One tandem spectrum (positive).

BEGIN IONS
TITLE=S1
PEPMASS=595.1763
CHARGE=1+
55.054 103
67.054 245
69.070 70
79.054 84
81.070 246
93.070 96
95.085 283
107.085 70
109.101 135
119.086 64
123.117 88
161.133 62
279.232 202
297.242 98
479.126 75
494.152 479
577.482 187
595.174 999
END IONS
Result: By mass alone: 161.133 C12H17+, 123.117 C9H15+, 119.086 C9H11+, 109.101 C8H13+, 107.085 C8H11+, 95.085 C7H11+, 93.070 C7H9+, 81.070 C6H9+, 79.054 C6H7+, 69.070 C5H9+, 67.054 C5H7+, 55.054 C4H7+. Formula: undetermined. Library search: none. Retention time: 539 s.

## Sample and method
Organism or sample type: Mus musculus
Instrument: Q Exactive
Run details: strain: C57BL/6J; material: feces; method: Q Exactive
Dataset: Hyperglycemic Gut Antibiotic Resilience
Keywords: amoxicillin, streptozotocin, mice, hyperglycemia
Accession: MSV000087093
